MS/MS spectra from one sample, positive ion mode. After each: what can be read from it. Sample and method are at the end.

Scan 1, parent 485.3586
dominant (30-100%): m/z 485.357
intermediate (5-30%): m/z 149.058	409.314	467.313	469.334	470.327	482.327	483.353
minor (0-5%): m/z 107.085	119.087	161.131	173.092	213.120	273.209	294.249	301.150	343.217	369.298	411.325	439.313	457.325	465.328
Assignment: Fragments with one fitting formula: 173.092 C7H13N2O3+, 107.085 C8H11+. No confident formula. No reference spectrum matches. Retention 8.9 min.

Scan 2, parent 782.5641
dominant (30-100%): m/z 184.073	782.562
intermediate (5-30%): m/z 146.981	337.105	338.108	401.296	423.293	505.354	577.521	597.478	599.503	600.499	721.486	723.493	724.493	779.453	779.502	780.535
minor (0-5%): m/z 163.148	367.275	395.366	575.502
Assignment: Best ion formula, uncertain: C42H82NNaO8P+. Retention 8.9 min.
Peaks:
146.981 C2H5NaO4P+
163.148 C12H19+
395.366 C29H47+
599.503 C39H67O4+
723.493 C39H73NaO8P+ (loss of C3H9N)
782.562 precursor

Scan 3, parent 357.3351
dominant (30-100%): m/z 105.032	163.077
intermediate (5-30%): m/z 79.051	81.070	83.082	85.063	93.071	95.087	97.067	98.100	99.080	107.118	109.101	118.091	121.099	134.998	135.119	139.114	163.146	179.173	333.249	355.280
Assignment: Best ion formula, uncertain: C22H45O3+. This scan alone may not settle the call. Retention 8.9 min.

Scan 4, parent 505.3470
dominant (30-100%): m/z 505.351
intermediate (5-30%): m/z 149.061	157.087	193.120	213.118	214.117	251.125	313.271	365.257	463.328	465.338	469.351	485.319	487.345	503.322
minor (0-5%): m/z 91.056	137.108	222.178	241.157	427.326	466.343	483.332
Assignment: Best ion formula, uncertain: C28H50NaO6+. This ion alone may not settle the call. Retention 9.0 min.

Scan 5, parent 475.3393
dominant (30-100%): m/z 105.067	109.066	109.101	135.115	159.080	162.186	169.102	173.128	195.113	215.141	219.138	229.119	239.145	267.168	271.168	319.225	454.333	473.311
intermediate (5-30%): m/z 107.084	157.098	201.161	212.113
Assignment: Best ion formula, uncertain: C29H47O5+. This scan alone may not settle the call. Retention 9.0 min.

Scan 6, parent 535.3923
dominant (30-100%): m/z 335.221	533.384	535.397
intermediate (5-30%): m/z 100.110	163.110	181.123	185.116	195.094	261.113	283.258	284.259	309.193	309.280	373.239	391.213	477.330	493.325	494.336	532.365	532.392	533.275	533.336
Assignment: No confident formula. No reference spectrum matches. Retention 9.0 min.

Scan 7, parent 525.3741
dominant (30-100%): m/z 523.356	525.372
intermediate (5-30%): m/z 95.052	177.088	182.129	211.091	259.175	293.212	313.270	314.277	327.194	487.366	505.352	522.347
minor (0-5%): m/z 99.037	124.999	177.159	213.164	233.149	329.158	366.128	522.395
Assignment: Ion formula C28H54NaO7+; adduct and structure open. This ion alone may not settle the call. Retention 9.0 min.

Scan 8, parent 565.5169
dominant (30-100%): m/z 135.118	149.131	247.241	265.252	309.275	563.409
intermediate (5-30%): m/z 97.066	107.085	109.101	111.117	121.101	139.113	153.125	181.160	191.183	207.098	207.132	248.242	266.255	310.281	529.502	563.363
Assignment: Ion formula C36H69O4+; adduct and structure open. Retention 9.0 min.

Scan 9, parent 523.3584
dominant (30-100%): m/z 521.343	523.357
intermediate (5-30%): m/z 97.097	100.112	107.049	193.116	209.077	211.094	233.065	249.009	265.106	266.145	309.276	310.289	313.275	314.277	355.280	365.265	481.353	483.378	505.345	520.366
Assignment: Best ion formula, uncertain: C28H52NaO7+. This scan alone may not settle the call. Retention 9.0 min.

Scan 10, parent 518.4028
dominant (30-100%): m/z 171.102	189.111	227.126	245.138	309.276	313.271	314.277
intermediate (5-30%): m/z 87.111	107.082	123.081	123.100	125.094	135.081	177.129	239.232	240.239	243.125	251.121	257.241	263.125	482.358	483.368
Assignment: Best ion formula, uncertain: C28H56NO7+. Retention 9.1 min.
Peaks:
123.081 C8H11O+
135.081 C9H11O+
189.111 C9H17O4+
227.126 C12H19O4+
245.138 C12H21O5+
313.271 C19H37O3+
482.358 C28H50O6+•
483.368 C28H51O6+ (loss of H2O + NH3)

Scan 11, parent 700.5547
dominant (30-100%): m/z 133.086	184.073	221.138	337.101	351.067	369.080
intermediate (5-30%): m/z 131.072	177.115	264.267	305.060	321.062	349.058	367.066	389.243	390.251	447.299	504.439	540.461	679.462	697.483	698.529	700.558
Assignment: Fragments with one fitting formula: 133.086 C6H13O3+. Often a marker: 133.086 (polyethylene glycol unit); isomers are possible. No confident formula. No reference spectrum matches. Retention 9.1 min.

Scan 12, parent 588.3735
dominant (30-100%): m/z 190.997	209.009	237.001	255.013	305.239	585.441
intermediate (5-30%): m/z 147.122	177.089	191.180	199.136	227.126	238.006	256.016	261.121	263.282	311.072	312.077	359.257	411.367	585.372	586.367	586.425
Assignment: No confident formula. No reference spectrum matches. Retention 9.1 min.

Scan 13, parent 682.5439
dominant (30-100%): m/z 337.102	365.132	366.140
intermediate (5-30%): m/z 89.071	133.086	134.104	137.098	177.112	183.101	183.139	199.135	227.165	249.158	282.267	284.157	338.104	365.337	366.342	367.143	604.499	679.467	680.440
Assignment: Best ion formula, uncertain: C36H76NO10+. This ion alone may not settle the call. Retention 9.1 min.

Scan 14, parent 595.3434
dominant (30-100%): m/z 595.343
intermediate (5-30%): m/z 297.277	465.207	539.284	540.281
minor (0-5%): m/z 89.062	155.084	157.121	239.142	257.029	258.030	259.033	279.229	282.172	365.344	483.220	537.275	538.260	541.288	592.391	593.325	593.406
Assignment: Fragments with one fitting formula: 155.084 C12H11+. No confident formula. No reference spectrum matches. Retention 9.2 min.

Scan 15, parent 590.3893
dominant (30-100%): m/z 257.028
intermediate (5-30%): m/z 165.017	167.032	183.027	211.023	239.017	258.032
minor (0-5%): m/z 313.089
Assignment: Best ion formula, uncertain: C30H56NO10+. Retention 9.2 min.
Peaks:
165.017 C8H5O4+
211.023 C9H7O6+
239.017 C10H7O7+
257.028 C10H9O8+

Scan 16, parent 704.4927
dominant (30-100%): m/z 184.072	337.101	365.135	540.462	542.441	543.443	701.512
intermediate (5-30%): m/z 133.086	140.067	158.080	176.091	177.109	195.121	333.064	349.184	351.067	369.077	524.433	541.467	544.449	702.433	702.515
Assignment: Mass differences fit C6H10O5 to 542.441, C6H12O6 to 524.433. Fragments with one fitting formula: 133.086 C6H13O3+. No confident formula. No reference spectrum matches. Retention 9.3 min.

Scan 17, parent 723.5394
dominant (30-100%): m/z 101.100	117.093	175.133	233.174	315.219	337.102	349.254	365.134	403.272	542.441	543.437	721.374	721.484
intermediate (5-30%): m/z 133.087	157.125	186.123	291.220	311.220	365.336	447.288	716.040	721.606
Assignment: Best ion formula, uncertain: C42H75O9+. This ion alone may not settle the call. Retention 9.3 min.

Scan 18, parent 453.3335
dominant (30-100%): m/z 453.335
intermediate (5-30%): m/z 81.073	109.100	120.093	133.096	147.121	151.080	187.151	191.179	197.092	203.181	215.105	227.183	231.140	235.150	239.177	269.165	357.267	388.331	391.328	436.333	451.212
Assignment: Best ion formula, uncertain: C30H45O3+. This scan alone may not settle the call. Retention 9.3 min.

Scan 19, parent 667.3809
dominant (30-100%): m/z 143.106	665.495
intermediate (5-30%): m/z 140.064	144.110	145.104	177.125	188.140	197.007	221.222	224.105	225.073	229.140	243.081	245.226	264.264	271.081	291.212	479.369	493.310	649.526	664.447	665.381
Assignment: Best ion formula, uncertain: C37H56NaO9+. This scan alone may not settle the call. Retention 9.4 min.

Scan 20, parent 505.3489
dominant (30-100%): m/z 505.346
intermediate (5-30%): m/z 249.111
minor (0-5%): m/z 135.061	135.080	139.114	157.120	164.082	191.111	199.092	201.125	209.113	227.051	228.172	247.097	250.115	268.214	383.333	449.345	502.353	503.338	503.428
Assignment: Best ion formula, uncertain: C28H50NaO6+. This scan alone may not settle the call. Retention 9.4 min.

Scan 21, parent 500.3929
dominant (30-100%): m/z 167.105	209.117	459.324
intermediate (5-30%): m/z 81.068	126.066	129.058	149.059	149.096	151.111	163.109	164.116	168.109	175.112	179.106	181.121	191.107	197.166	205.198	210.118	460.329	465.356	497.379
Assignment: Best ion formula, uncertain: C28H54NO6+. This ion alone may not settle the call. Some main peaks are unassigned, so the spectrum may be mixed. Retention 9.4 min.

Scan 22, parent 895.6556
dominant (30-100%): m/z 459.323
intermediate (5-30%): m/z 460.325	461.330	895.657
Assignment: Best ion formula, uncertain: C60H88NaO4+. Retention 9.4 min.

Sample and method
Sample origin: Homo sapiens
Mass spectrometer: maXis
Study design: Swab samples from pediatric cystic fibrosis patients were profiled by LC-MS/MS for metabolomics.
This injection: method: maXis LC-MS/MS; clinical group: pediatric cystic fibrosis
Data set: Pediatric CF samples
Tags: Cystic fibrosis, pediatric
